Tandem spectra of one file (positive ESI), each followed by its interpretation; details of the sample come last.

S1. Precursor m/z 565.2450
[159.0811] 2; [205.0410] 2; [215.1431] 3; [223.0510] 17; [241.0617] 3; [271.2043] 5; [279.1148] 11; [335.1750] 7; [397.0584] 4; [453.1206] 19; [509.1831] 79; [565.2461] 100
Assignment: Best ion formula, uncertain: C29H43O7P2+. Confidence 0.58. RT = 285 s.
Fragment ions: m/z 271.2043 C19H27O+; m/z 397.0584 C17H19O7P2+ loss of C12H24; m/z 453.1206 C21H27O7P2+ loss of C8H16; m/z 509.1831 C25H35O7P2+ loss of C4H8; m/z 565.2461 C29H43O7P2+ (precursor)

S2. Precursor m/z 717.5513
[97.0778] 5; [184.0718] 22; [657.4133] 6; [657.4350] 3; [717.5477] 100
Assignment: Likely formula C39H77N2O7P ([M+H]+, ion C39H78N2O7P+). Confidence 0.74. RT = 286 s.
Fragment ions: m/z 184.0718 C5H15NO4P+; m/z 717.5477 C39H78N2O7P+ (precursor)

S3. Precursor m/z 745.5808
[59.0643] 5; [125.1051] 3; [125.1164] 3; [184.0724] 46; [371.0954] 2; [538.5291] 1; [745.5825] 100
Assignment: Best ion formula, uncertain: C41H82N2O7P+. Confidence 0.78. RT = 286 s.
Fragment ions: m/z 184.0724 C5H15NO4P+; m/z 745.5825 C41H82N2O7P+ (precursor)

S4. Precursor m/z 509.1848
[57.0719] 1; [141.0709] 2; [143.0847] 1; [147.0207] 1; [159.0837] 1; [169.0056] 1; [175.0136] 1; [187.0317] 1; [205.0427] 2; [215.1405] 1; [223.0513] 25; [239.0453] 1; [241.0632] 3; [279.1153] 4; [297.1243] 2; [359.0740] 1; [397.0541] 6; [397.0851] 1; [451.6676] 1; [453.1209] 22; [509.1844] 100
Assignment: Likely metal adduct ion. Confidence 0.66. RT = 287 s

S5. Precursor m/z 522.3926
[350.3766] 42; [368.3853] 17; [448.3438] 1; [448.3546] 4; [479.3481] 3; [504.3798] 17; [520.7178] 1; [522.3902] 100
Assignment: A weak lead: LPE O-22:1, C27H56NO6P, [M+H]+. Confidence 0.90. RT = 287 s.
Fragment ions: m/z 350.3766 C24H48N+ loss of C3H9O6P; m/z 448.3546 C24H51NO4P+ loss of C3H6O2; m/z 479.3481 C25H52O6P+ loss of C2H5N; m/z 504.3798 C27H55NO5P+ loss of H2O; m/z 522.3902 C27H57NO6P+ (precursor)

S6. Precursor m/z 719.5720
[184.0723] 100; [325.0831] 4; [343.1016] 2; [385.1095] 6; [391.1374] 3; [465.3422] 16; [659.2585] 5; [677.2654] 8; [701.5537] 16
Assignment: Likely formula C39H79N2O7P ([M+H]+, ion C39H80N2O7P+). Confidence 0.95. RT = 289 s.
Fragment ions: m/z 184.0723 C5H15NO4P+; m/z 465.3422 C23H50N2O5P+; m/z 701.5537 C39H78N2O6P+ loss of H2O

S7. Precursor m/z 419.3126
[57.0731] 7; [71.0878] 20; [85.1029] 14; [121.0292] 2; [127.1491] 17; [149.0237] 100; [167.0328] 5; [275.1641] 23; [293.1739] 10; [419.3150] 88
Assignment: [M+H]+ of C26H42O4; probably Diisononyl phthalate, CC(C)CCCCCCOC(=O)c1ccccc1C(=O)OCCCCCCC(C)C or a near isomer. Class: Benzene and substituted derivatives. Confidence 0.76. RT = 297 s.
Fragment ions: m/z 127.1491 C9H19+; m/z 149.0237 C8H5O3+; m/z 167.0328 C8H7O4+; m/z 275.1641 C17H23O3+ loss of C9H20O; m/z 293.1739 C17H25O4+ loss of C9H18; m/z 419.3150 C26H43O4+ (precursor)
Chance of each structure for C26H42O4 [M+H]+: Diisononyl phthalate, CC(C)CCCCCCOC(=O)c1ccccc1C(=O)OCCCCCCC(C)C, p=76%; Bis(3,5,5-trimethylhexyl) phthalate, CC(CCOC(=O)c1ccccc1C(=O)OCCC(C)CC(C)(C)C)CC(C)(C)C, p=8%; other, p=16%

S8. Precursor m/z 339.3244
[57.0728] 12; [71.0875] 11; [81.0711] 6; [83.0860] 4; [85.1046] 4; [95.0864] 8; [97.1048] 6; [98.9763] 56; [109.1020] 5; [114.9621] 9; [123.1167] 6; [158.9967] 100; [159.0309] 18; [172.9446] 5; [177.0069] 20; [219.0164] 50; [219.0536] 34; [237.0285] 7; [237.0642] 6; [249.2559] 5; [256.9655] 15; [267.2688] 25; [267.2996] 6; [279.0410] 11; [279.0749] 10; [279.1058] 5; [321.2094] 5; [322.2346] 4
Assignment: Fragments with one fitting formula: 123.1167 C9H15+, 95.0864 C7H11+, 81.0711 C6H9+. No formula scored well. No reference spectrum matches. RT = 298 s

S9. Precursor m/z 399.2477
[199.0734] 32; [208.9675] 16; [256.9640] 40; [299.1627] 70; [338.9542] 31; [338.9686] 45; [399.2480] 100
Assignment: [M+H]+ of C18H39O7P; probably Tri(butoxyethyl)phosphate, CCCCOCCOP(=O)(OCCOCCCC)OCCOCCCC or a near isomer. RT = 302 s

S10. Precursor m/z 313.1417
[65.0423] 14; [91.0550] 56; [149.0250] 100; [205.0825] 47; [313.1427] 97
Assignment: Composition C19H21O4+; not identified further. This scan alone may not settle the call. RT = 308 s

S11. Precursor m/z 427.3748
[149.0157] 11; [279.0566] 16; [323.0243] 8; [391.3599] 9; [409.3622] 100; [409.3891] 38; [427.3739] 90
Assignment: Best ion formula, uncertain: C26H51O4+. This scan alone may not settle the call. RT = 308 s

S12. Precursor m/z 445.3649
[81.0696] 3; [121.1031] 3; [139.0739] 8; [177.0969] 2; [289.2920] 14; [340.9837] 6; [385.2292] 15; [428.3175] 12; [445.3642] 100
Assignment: Composition C29H49O3+; not identified further. This scan alone may not settle the call. RT = 308 s

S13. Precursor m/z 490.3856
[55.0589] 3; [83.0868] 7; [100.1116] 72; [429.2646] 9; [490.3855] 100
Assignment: Likely formula C30H51NO4 ([M+H]+, ion C30H52NO4+). Class: Steroids and steroid derivatives. Confidence 0.79. RT = 310 s.
Fragment ions: m/z 83.0868 C6H11+; m/z 100.1116 C6H14N+; m/z 490.3855 C30H52NO4+ (precursor)

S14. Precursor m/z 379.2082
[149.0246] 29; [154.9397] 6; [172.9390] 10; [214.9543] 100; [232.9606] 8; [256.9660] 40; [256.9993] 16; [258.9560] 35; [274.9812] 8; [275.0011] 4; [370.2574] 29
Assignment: Best ion formula, uncertain: C21H31O6+. This ion alone may not settle the call. Much of the strong signal is not assigned to this ion. RT = 313 s

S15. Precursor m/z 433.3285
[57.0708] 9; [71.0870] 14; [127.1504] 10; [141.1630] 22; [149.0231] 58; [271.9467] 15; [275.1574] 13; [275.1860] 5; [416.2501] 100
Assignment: Fragments with one fitting formula: 141.1630 C10H21+, 57.0708 C4H9+. No formula scored well. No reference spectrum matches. RT = 313 s

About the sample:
Run type: pooled QC
Dataset: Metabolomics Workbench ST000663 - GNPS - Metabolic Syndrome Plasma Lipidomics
